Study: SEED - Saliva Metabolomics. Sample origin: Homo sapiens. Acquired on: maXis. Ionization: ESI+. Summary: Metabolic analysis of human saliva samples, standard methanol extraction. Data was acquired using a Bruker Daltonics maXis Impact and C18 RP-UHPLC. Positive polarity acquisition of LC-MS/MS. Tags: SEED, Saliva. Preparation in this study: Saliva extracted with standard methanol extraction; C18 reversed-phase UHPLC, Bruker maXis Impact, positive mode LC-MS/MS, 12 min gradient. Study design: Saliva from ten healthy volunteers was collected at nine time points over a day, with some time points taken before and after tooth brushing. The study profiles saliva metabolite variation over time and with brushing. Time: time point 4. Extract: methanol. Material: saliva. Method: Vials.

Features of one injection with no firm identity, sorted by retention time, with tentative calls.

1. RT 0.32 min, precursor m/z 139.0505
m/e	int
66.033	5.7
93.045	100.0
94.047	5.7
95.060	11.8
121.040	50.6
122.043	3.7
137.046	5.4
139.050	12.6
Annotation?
Likely Urocanic acid, O=C(O)C=Cc1cnc[nH]1 (C6H6N2O2, [M+H]+). Confidence 0.88.
Candidates for C6H6N2O2 [M+H]+, with the chance of each: Urocanic acid, O=C(O)C=Cc1cnc[nH]1: 0.88; other: 0.12
Annotated peaks: m/z 121.040 C6H5N2O+; m/z 95.060 C5H7N2+; m/z 93.045 C5H5N2+; m/z 66.033 C4H4N+

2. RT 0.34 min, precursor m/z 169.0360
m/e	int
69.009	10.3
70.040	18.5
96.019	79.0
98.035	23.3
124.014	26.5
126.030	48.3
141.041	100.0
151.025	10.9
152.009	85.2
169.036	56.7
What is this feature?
Likely Uric acid, O=c1[nH]c(=O)c2[nH]c(O)nc2[nH]1 (C5H4N4O3, [M+H]+). Confidence 0.86.
Candidates for C5H4N4O3 [M+H]+, with the chance of each: Uric acid, O=c1[nH]c(=O)c2[nH]c(O)nc2[nH]1: 0.86; 2,4-dihydro-1H-pyrazolo[4,3-d]pyrimidine-3,5,7-trione, O=c1[nH]c(=O)c2[nH][nH]c(=O)c2[nH]1: 0.04; other: 0.10
Annotated peaks: m/z 169.036 C5H5N4O3+ precursor; m/z 151.025 C5H3N4O2+; m/z 141.041 C4H5N4O2+; m/z 126.030 C4H4N3O2+; m/z 124.014 C4H2N3O2+; m/z 98.035 C3H4N3O+; m/z 96.019 C3H2N3O+; m/z 69.009 C2HN2O+

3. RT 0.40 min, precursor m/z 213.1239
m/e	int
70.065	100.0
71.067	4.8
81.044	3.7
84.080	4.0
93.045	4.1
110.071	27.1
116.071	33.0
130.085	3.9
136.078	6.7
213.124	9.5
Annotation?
[M+H]+ of C10H16N2O3; a weak lead is Pro-Pro, O=C(O)C1CCCN1C(=O)C1CCCN1 or something close to it. Confidence 0.67.
Candidates for C10H16N2O3 [M+H]+, with the chance of each: Pro-Pro, O=C(O)C1CCCN1C(=O)C1CCCN1: 0.67; other: 0.33
Annotated peaks: m/z 213.124 C10H17N2O3+ precursor; m/z 116.071 C5H10NO2+; m/z 93.045 C5H5N2+; m/z 84.080 C5H10N+; m/z 70.065 C4H8N+

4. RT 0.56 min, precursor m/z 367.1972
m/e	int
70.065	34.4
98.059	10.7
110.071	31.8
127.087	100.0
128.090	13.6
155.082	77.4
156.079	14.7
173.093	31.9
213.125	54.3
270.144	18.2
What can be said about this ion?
[M+H]+ of C17H26N4O5; a weak lead is NCC(=O)N1CCCC1C(=O)N1CCCC1C(=O)N1CCCC1C(=O)O or something close to it. Confidence 0.60.
Candidates for C17H26N4O5 [M+H]+, with the chance of each: NCC(=O)N1CCCC1C(=O)N1CCCC1C(=O)N1CCCC1C(=O)O: 0.60; O=C(O)C1CCCN1C(=O)CNC(=O)C1CCCN1C(=O)C1CCCN1 (in silico): 0.03; other: 0.37
Annotated peaks: m/z 270.144 C12H20N3O4+; m/z 213.125 C10H17N2O3+; m/z 173.093 C7H13N2O3+; m/z 155.082 C7H11N2O2+; m/z 127.087 C6H11N2O+; m/z 110.071 C5H8N3+; m/z 98.059 C5H8NO+; m/z 70.065 C4H8N+

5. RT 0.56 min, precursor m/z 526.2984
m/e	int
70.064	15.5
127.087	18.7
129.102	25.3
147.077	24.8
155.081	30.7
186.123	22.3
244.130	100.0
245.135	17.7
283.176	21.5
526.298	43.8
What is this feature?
Ion C23H40N7O7+, likely [M+H]+ of C23H39N7O7; structure open. Confidence 0.83.
Candidates for C23H39N7O7 [M+H]+, with the chance of each: NCCCCC(N)C(=O)NCC(=O)N1CCCC1C(=O)N1CCCC1C(=O)NC(CCC(N)=O)C(=O)O (in silico): 0.11; NCCCCC(NC(=O)C1CCCN1C(=O)CN)C(=O)N1CCCC1C(=O)NC(CCC(N)=O)C(=O)O (in silico): 0.05; NCCCCC(NC(=O)CN)C(=O)N1CCCC1C(=O)N1CCCC1C(=O)NC(CCC(N)=O)C(=O)O (in silico): 0.03; other: 0.81
Annotated peaks: m/z 526.298 C23H40N7O7+ precursor; m/z 186.123 C8H16N3O2+; m/z 155.081 C7H11N2O2+; m/z 147.077 C5H11N2O3+; m/z 127.087 C6H11N2O+; m/z 70.064 C4H8N+

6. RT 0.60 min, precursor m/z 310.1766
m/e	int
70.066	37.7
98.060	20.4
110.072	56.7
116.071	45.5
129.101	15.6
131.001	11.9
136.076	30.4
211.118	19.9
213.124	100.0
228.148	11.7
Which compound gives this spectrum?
[M+H]+ of C15H23N3O4; a weak lead is Pro-Pro-Pro, O=C(O)C1CCCN1C(=O)C1CCCN1C(=O)C1CCCN1 or something close to it. Confidence 0.60.
Candidates for C15H23N3O4 [M+H]+, with the chance of each: Pro-Pro-Pro, O=C(O)C1CCCN1C(=O)C1CCCN1C(=O)C1CCCN1: 0.60; other: 0.40
Annotated peaks: m/z 228.148 C14H18N3+; m/z 213.124 C10H17N2O3+; m/z 136.076 C8H10NO+; m/z 116.071 C5H10NO2+; m/z 110.072 C5H8N3+; m/z 98.060 C5H8NO+; m/z 70.066 C4H8N+

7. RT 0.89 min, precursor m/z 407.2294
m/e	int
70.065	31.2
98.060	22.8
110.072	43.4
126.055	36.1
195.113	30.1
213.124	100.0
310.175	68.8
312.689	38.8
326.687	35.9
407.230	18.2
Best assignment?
Ion C20H31N4O5+, likely [M+H]+ of C20H30N4O5; structure open. A better scan would help confirm this. Confidence 0.89.
Candidates for C20H30N4O5 [M+H]+, with the chance of each: O=C(O)C1CCCN1C(=O)C1CCCN1C(=O)C1CCCN1C(=O)C1CCCN1 (in silico): 0.18; O=C(OC(=O)C1CCCN1C(=O)C1CCCN1)C1CCCN1C(=O)C1CCCN1: 0.03; other: 0.79
Annotated peaks: m/z 407.230 C20H31N4O5+ precursor; m/z 310.175 C15H24N3O4+; m/z 213.124 C10H17N2O3+; m/z 195.113 C10H15N2O2+; m/z 126.055 C6H8NO2+; m/z 110.072 C5H8N3+; m/z 98.060 C5H8NO+; m/z 70.065 C4H8N+

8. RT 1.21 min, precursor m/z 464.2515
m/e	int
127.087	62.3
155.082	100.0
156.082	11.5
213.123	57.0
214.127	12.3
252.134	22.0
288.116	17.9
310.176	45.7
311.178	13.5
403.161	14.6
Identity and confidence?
[M+H]+ of C22H33N5O6; probably NCC(=O)N1CCCC1C(=O)N1CCCC1C(=O)N1CCCC1C(=O)N1CCCC1C(=O)O or a near isomer. Confidence 0.76.
Candidates for C22H33N5O6 [M+H]+, with the chance of each: NCC(=O)N1CCCC1C(=O)N1CCCC1C(=O)N1CCCC1C(=O)N1CCCC1C(=O)O: 0.76; other: 0.24
Annotated peaks: m/z 310.176 C15H24N3O4+; m/z 288.116 C11H18N3O6+; m/z 252.134 C12H18N3O3+; m/z 213.123 C10H17N2O3+; m/z 155.082 C7H11N2O2+; m/z 127.087 C6H11N2O+

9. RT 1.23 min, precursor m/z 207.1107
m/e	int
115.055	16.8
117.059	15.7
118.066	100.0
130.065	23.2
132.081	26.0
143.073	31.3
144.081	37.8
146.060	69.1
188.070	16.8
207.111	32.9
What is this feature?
Likely N-[3-(2-oxopyrrolidin-1-yl)propyl]acetamide, CC(=O)NCCCN1CCCC1=O (C9H16N2O2, [M+Na]+). Another ion of the same compound would help confirm this. Confidence 0.73.
Annotated peaks: m/z 207.111 C9H16N2NaO2+ precursor; m/z 132.081 C9H10N+; m/z 130.065 C9H8N+; m/z 118.066 C8H8N+; m/z 115.055 C9H7+

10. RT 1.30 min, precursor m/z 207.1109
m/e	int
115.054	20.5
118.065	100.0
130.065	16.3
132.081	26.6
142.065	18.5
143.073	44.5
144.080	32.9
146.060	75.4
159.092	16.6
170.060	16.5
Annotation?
Likely N-[3-(2-oxopyrrolidin-1-yl)propyl]acetamide, CC(=O)NCCCN1CCCC1=O (C9H16N2O2, [M+Na]+). Another ion of the same compound would help confirm this. Confidence 0.72.
Annotated peaks: m/z 132.081 C9H10N+; m/z 130.065 C9H8N+; m/z 118.065 C8H8N+; m/z 115.054 C9H7+

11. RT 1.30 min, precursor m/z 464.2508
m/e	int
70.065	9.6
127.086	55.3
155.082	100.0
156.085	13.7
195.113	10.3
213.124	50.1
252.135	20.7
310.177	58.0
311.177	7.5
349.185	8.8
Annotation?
[M+H]+ of C22H33N5O6; probably NCC(=O)N1CCCC1C(=O)N1CCCC1C(=O)N1CCCC1C(=O)N1CCCC1C(=O)O or a near isomer. Confidence 0.73.
Candidates for C22H33N5O6 [M+H]+, with the chance of each: NCC(=O)N1CCCC1C(=O)N1CCCC1C(=O)N1CCCC1C(=O)N1CCCC1C(=O)O: 0.73; other: 0.27
Annotated peaks: m/z 349.185 C17H25N4O4+; m/z 311.177 C19H23N2O2+; m/z 252.135 C12H18N3O3+; m/z 213.124 C10H17N2O3+; m/z 195.113 C10H15N2O2+; m/z 155.082 C7H11N2O2+; m/z 127.086 C6H11N2O+; m/z 70.065 C4H8N+

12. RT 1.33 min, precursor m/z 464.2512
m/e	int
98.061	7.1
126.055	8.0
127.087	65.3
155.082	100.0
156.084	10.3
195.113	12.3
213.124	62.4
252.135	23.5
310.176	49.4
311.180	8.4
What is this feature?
[M+H]+ of C22H33N5O6; probably NCC(=O)N1CCCC1C(=O)N1CCCC1C(=O)N1CCCC1C(=O)N1CCCC1C(=O)O or a near isomer. Class: Polypeptides. Confidence 0.73.
Candidates for C22H33N5O6 [M+H]+, with the chance of each: NCC(=O)N1CCCC1C(=O)N1CCCC1C(=O)N1CCCC1C(=O)N1CCCC1C(=O)O: 0.73; other: 0.27
Annotated peaks: m/z 310.176 C15H24N3O4+; m/z 213.124 C10H17N2O3+; m/z 195.113 C10H15N2O2+; m/z 155.082 C7H11N2O2+; m/z 127.087 C6H11N2O+; m/z 126.055 C6H8NO2+; m/z 98.061 C5H8NO+

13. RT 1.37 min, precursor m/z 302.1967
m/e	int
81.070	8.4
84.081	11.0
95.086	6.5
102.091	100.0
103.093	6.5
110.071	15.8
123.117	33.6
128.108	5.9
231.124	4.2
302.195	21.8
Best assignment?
[M+H]+ of C15H27NO5; best candidate, uncertain: CC1(C)CC(OC(=O)CCC(=O)O)CC(C)(C)N1CCO. A better scan would help confirm this. Confidence 0.59.
Candidates for C15H27NO5 [M+H]+, with the chance of each: CC1(C)CC(OC(=O)CCC(=O)O)CC(C)(C)N1CCO: 0.59; CC1(C)CC(O)CC(C)(C)N1CCOC(=O)CCC(=O)O: 0.04; CCON1C(C)(C)CC(OC(=O)CCC(=O)O)CC1(C)C: 0.03; CC(O)N1C(C)(C)CC(OC(=O)CCC(=O)O)CC1(C)C: 0.03; other: 0.31
Annotated peaks: m/z 302.195 C15H28NO5+ precursor; m/z 231.124 C11H19O5+; m/z 128.108 C7H14NO+; m/z 123.117 C9H15+; m/z 102.091 C5H12NO+; m/z 95.086 C7H11+; m/z 84.081 C5H10N+; m/z 81.070 C6H9+

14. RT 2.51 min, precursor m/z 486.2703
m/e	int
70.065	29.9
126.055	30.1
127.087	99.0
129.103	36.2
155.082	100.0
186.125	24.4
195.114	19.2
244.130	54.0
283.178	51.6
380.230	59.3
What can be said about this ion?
Ion formula probably C25H36N5O5+. Another ion of the same compound would help confirm this. Confidence 0.53.
Annotated peaks: m/z 195.114 C10H15N2O2+; m/z 186.125 C8H16N3O2+; m/z 155.082 C7H11N2O2+; m/z 127.087 C6H11N2O+; m/z 126.055 C6H8NO2+; m/z 70.065 C4H8N+

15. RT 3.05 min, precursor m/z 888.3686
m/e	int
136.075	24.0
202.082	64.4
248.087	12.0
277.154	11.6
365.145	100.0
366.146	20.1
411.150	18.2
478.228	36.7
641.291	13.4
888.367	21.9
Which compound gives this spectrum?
Ion C39H54N9O15+, likely [M+H]+ of C39H53N9O15; structure open. A better scan would help confirm this. Confidence 0.76.
Candidates for C39H53N9O15 [M+H]+, with the chance of each: CC(C)CC(NC(=O)C(Cc1ccc(O)cc1)NC(=O)C(CC(N)=O)NC(=O)C(N)CO)C(=O)NC(Cc1ccc(O)cc1)C(=O)NC(CC(=O)O)C(=O)NC(CC(N)=O)C(=O)O (in silico): 0.10; other: 0.90
Annotated peaks: m/z 888.367 C39H54N9O15+ precursor; m/z 136.075 C8H10NO+

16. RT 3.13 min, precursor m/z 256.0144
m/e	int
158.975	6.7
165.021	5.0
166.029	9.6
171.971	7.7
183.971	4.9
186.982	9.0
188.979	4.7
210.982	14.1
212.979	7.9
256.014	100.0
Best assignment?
lamotrigine, Nc1nnc(-c2cccc(Cl)c2Cl)c(N)n1; C9H7Cl2N5, [M+H]+. No standard was run. Confidence 0.98.
Candidates for C9H7Cl2N5 [M+H]+, with the chance of each: lamotrigine, Nc1nnc(-c2cccc(Cl)c2Cl)c(N)n1: 0.98; other: 0.02
Annotated peaks: m/z 256.014 C9H8Cl2N5+ precursor; m/z 186.982 C7H5Cl2N2+; m/z 171.971 C7H4Cl2N+; m/z 165.021 C8H6ClN2+

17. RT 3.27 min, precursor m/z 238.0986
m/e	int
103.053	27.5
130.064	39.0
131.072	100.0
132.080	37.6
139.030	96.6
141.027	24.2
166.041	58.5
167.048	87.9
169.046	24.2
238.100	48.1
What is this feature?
Ion formula C13H17ClNO+; adduct and structure open. Confidence 1.00.
Candidates for C13H18ClNO2 [M+H-H2O]+, with the chance of each: Radafaxine, CC1NC(C)(C)COC1(O)c1cccc(Cl)c1: 0.30; hydroxybupropion, CC(NC(C)(C)CO)C(=O)c1cccc(Cl)c1: 0.21; other: 0.49
Annotated peaks: m/z 238.100 C13H17ClNO+ precursor; m/z 166.041 C9H9ClN+; m/z 139.030 C8H8Cl+; m/z 132.080 C9H10N+; m/z 130.064 C9H8N+; m/z 103.053 C8H7+

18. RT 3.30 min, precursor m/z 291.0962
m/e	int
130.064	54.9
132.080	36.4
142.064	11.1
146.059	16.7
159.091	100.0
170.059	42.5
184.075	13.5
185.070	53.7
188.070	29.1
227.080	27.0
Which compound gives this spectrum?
[M+H]+ of C14H14N2O5; best candidate, uncertain: Malonyltryptophan, O=C(O)CC(=O)NC(Cc1c[nH]c2ccccc12)C(=O)O. Confidence 0.67.
Candidates for C14H14N2O5 [M+H]+, with the chance of each: Malonyltryptophan, O=C(O)CC(=O)NC(Cc1c[nH]c2ccccc12)C(=O)O: 0.67; other: 0.33
Annotated peaks: m/z 227.080 C13H11N2O2+; m/z 188.070 C11H10NO2+; m/z 185.070 C11H9N2O+; m/z 184.075 C12H10NO+; m/z 170.059 C11H8NO+; m/z 159.091 C10H11N2+; m/z 146.059 C9H8NO+; m/z 142.064 C10H8N+; m/z 132.080 C9H10N+; m/z 130.064 C9H8N+

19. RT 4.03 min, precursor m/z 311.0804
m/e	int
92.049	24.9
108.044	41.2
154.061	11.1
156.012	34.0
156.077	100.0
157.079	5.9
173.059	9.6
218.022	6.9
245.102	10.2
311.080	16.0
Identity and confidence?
Likely Sulfadimethoxine, COc1cc(NS(=O)(=O)c2ccc(N)cc2)nc(OC)n1 (C12H14N4O4S, [M+H]+). Class: Benzene and substituted derivatives. Confidence 0.79.
Candidates for C12H14N4O4S [M+H]+, with the chance of each: Sulfadimethoxine, COc1cc(NS(=O)(=O)c2ccc(N)cc2)nc(OC)n1: 0.79; sulphamoprine, COc1cc(OC)nc(NS(=O)(=O)c2ccc(N)cc2)n1: 0.09; Sulfadoxine, COc1ncnc(NS(=O)(=O)c2ccc(N)cc2)c1OC: 0.05; other: 0.07
Annotated peaks: m/z 311.080 C12H15N4O4S+ precursor; m/z 245.102 C12H13N4O2+; m/z 218.022 C6H8N3O4S+ (*S(=O)(=O)Nc1cc(OC)nc(OC)n1); m/z 156.077 C6H10N3O2+ (*Nc1cc(OC)nc(OC)n1); m/z 156.012 C6H6NO2S+ (*S(=O)(=O)c1ccc(N)cc1); m/z 154.061 C6H8N3O2+ (*Nc1cc(OC)nc(OC)n1); m/z 108.044 C6H6NO+; m/z 92.049 C6H6N+ (*c1ccc(N)cc1)

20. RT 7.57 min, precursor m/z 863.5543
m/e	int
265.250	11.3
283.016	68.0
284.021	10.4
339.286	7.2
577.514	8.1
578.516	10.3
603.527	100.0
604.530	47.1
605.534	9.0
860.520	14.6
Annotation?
A weak lead: PI 36:3, C45H81O13P, [M+H]+. The selected precursor is its M+2 isotope peak. Confidence 0.50.

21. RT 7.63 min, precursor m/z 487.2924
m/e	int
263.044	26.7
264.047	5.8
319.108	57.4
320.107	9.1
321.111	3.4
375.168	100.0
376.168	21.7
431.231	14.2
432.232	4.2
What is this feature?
[M+H]+ of C29H43O4P; best candidate, uncertain: CC(C)(C)c1cc2c(c(C(C)(C)C)c1)OP(=O)(O)Oc1c(cc(C(C)(C)C)cc1C(C)(C)C)C2. A better scan would help confirm this. Confidence 0.53.
Candidates for C29H43O4P [M+H]+, with the chance of each: CC(C)(C)c1cc2c(c(C(C)(C)C)c1)OP(=O)(O)Oc1c(cc(C(C)(C)C)cc1C(C)(C)C)C2: 0.53; other: 0.47
Annotated peaks: m/z 431.231 C25H36O4P+; m/z 375.168 C21H28O4P+; m/z 319.108 C17H20O4P+

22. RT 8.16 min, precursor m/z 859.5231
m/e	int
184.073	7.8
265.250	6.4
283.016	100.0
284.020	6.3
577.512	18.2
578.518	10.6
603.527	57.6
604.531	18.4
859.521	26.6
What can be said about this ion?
Ion formula probably C43H81NaO13P+. Confidence 0.54.

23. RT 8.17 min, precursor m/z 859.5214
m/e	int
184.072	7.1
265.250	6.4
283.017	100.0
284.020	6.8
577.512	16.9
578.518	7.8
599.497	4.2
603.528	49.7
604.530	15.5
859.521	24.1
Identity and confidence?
Ion formula probably C43H81NaO13P+. Confidence 0.54.

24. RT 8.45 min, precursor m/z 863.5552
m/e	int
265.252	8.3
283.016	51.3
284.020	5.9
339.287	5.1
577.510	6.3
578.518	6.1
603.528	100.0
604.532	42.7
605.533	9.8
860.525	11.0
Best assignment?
Likely the lipid PI 36:2 (C45H83O13P, [M+H]+). Another ion of the same compound would help confirm this. Confidence 0.73.
Annotated peaks: m/z 339.287 C21H39O3+; m/z 283.016 C15H8O4P+; m/z 265.252 C18H33O+

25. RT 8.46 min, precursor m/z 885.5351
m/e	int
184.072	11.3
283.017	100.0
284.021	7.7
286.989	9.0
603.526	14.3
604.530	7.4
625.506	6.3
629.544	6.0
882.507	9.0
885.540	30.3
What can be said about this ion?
Ion C45H83NaO13P+, likely [M+Na]+ of C45H83O13P; structure open. A better scan would help confirm this. Confidence 0.85.

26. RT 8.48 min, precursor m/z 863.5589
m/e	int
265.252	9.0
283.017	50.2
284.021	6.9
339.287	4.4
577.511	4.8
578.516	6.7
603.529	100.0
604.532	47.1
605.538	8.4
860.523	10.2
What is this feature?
Likely the lipid PI 36:2 (C45H83O13P, [M+H]+). Another ion of the same compound would help confirm this. Confidence 0.78.
Annotated peaks: m/z 339.287 C21H39O3+; m/z 283.017 C15H8O4P+; m/z 265.252 C18H33O+

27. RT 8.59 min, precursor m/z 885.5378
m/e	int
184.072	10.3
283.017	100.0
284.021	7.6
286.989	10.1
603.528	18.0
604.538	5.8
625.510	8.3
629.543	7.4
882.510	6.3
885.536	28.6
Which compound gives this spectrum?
Ion C45H83NaO13P+, likely [M+Na]+ of C45H83O13P; structure open. Class: Glycerophospholipids. Confidence 0.84.

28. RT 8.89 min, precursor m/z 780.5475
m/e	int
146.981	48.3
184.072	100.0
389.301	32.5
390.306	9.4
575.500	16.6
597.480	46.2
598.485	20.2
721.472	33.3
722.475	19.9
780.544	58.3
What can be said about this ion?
Ion formula probably C42H80NNaO8P+. Confidence 0.62.
Annotated peaks: m/z 780.544 C42H80NNaO8P+ precursor; m/z 722.475 C38H70NNaO8P+; m/z 721.472 C39H71NaO8P+; m/z 146.981 C2H5NaO4P+

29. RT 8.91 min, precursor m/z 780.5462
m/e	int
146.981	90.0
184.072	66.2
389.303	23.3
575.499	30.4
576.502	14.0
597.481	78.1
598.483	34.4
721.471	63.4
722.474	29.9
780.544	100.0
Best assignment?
A weak lead: PC 34:2, C42H80NO8P, [M+Na]+. Confidence 0.60.
Annotated peaks: m/z 780.544 C42H80NNaO8P+ precursor; m/z 721.471 C39H71NaO8P+; m/z 146.981 C2H5NaO4P+

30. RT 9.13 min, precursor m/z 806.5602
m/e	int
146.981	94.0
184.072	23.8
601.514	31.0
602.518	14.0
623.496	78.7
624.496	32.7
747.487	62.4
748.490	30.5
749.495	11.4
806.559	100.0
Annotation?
Ion formula probably C44H82NNaO8P+. Class: Glycerophospholipids. Confidence 0.74.
Annotated peaks: m/z 806.559 C44H82NNaO8P+ precursor; m/z 747.487 C41H73NaO8P+; m/z 146.981 C2H5NaO4P+

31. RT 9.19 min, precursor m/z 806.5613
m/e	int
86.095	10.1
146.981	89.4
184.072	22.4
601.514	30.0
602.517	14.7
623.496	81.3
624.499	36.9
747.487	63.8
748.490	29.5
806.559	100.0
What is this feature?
Ion formula probably C44H82NNaO8P+. Confidence 0.74.
Annotated peaks: m/z 806.559 C44H82NNaO8P+ precursor; m/z 747.487 C41H73NaO8P+; m/z 146.981 C2H5NaO4P+; m/z 86.095 C5H12N+

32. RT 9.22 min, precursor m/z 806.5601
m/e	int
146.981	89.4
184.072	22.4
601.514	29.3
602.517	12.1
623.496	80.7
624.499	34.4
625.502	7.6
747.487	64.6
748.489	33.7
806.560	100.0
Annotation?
Ion formula probably C44H82NNaO8P+. Class: Glycerophospholipids. Confidence 0.74.
Annotated peaks: m/z 806.560 C44H82NNaO8P+ precursor; m/z 748.489 C40H72NNaO8P+; m/z 747.487 C41H73NaO8P+; m/z 146.981 C2H5NaO4P+

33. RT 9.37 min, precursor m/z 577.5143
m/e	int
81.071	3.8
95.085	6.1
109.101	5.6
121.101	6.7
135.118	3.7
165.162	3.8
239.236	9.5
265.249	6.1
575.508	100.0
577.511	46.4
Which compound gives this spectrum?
Ion formula C37H69O4+; adduct and structure open.

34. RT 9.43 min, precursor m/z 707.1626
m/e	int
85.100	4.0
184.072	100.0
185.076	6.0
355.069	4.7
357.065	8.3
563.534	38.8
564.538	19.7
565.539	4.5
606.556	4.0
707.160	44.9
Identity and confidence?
Reads as siloxane background ion. A better scan would help confirm this. Confidence 0.93.
